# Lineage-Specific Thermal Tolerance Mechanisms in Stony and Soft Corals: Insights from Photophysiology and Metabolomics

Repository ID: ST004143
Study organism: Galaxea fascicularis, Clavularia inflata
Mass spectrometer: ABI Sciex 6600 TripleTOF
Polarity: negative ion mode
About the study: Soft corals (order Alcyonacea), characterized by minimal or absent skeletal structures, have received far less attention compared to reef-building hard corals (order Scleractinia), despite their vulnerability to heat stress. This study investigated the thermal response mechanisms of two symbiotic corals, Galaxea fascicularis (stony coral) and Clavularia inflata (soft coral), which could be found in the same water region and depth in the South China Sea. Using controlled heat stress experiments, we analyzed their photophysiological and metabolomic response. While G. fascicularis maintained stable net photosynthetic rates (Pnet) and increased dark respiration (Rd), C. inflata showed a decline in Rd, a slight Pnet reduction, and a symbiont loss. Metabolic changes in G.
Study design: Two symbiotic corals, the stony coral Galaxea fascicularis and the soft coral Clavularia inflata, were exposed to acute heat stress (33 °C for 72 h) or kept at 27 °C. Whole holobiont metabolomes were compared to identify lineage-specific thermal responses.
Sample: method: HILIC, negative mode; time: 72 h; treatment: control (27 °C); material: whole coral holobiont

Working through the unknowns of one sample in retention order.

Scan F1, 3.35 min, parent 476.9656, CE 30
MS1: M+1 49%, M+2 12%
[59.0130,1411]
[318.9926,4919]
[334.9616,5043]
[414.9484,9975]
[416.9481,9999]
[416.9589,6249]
Low-mass fragments fit 59.0130 C2H3O2-.

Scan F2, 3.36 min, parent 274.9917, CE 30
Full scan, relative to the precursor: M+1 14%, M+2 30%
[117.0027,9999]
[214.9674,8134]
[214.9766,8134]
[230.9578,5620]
Likely inorganic or metal-containing ion.

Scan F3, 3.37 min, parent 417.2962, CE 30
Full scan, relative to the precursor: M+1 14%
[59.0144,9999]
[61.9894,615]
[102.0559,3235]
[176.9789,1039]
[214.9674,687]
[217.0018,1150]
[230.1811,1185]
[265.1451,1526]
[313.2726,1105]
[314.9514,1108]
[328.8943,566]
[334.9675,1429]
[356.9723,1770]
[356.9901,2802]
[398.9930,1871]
Low-mass fragments fit 102.0559 C4H8NO2-, 59.0144 C2H3O2-. Formula candidates: C21H41N2O6-, score 0.11.

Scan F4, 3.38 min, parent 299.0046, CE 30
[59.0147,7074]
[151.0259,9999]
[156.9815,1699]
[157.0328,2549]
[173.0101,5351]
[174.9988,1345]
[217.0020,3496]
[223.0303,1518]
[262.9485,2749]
Low-mass fragments fit 173.0101 C6H5O6-, 59.0147 C2H3O2-.

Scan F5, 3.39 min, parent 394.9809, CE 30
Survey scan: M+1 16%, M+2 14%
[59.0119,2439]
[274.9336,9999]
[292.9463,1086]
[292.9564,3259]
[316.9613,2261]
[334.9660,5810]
Likely inorganic or metal-containing ion.

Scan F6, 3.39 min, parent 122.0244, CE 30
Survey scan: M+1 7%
[78.0352,9999] C5H4N- loss of CO2
Tentatively nicotinic acid, O=C(O)c1cccnc1 (C6H5NO2, [M-H]-).
Chance of each structure for C6H5NO2 [M-H]-: nicotinic acid, O=C(O)c1cccnc1 (0.52); Isonicotinic acid, O=C(O)c1ccncc1 (0.16); 5-cyanopent-2-ynoic acid, N#CCCC#CC(=O)O (0.05); not listed (0.27)

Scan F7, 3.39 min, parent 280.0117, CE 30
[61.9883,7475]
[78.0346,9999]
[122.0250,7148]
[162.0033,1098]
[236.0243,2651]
Formula candidates: C8H10NO8S-, score 0.51. If C8H10NO8S-: main product ions: 236.0243 C7H10NO6S-, 162.0033 C4H4NO6-, 122.0250 C6H4NO2-, 78.0346 C5H4N-.

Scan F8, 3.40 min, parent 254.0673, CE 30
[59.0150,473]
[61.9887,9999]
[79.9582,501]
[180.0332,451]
Ion formula probably C11H12NO6-. The spectrum may be mixed.

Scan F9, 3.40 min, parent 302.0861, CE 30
[59.0147,682] C2H3O2-
[61.9888,437]
[78.0346,4228] C5H4N-
[122.0256,9999] C6H4NO2-
[159.0176,559]
[160.0114,771]
Ion formula probably C12H16NO8-. The spectrum may be mixed.
Chance of each structure for C12H17NO8 [M-H]-: O=C(OC(O)C(O)C(O)C(O)C(O)CO)c1cccnc1 (0.43); not listed (0.57)

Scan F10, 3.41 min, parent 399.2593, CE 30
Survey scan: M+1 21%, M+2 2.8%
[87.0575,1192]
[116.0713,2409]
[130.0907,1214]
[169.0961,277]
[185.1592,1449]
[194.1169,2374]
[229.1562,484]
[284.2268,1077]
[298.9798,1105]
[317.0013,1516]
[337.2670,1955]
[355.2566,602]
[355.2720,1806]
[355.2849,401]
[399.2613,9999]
Neutral losses: CO2 to 355.2720. Low-mass fragments fit 116.0713 C5H10NO2-, 87.0575 C3H7N2O-.

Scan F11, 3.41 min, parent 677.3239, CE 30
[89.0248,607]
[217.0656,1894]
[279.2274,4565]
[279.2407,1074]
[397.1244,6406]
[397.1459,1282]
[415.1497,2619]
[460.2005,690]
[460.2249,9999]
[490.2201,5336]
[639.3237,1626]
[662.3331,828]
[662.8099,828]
Low-mass fragments fit 89.0248 C3H5O3-. Formula candidates: C29H49N4O14-, score 0.11. The spectrum may be mixed.

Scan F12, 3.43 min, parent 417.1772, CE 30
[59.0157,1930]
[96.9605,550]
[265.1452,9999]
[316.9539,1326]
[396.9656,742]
Formula candidates: C19H29O10-, score 0.15. The spectrum may be mixed.

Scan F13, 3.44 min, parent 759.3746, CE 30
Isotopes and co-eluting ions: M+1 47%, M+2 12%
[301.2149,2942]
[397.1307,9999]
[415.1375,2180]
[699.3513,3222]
Neutral losses: C2H4O2 to 699.3513. Formula candidates: C44H55O11-, score 0.28.

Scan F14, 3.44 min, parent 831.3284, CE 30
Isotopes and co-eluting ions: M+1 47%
[61.9888,454]
[453.0967,921] C27H17O7-
[673.3339,748]
[711.2840,9999] C34H47O16-
[771.2859,2403]
Ion formula probably C38H55O20-.

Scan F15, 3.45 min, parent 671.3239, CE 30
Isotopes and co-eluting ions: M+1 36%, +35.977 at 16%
[253.0872,631] C16H13O3-
[273.1855,1284] C18H25O2-
[397.1297,2951]
[415.1462,9999] C15H27O13-
Ion formula probably C33H51O14-.

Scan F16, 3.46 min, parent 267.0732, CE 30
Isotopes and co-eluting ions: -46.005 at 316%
[59.0162,4665]
[61.9871,2391]
[87.0146,1888]
[135.0336,9999] C7H5NO2-•
Ion formula probably C10H11N4O5-.

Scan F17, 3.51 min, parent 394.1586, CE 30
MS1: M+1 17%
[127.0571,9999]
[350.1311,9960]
Ion formula C18H24N3O7-; adduct and structure open. A better scan would help confirm this. Much of the strong signal is not assigned to this ion.

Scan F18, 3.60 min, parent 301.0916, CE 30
[59.0144,6493] C2H3O2-
[99.0092,488] C4H3O3-
[115.0254,2103]
[156.0062,2347] C6H4O5-•
[157.0336,1229]
[159.0143,9999] C2H7O8-
[201.0253,4633]
[234.9904,1002]
[238.9728,758]
[241.0022,1268]
[248.9772,1805]
Ion formula probably C13H17O8-. A better scan would help confirm this. The spectrum may be mixed.

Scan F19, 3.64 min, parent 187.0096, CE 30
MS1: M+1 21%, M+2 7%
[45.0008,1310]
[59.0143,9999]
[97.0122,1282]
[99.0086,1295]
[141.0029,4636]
No confident match or formula.
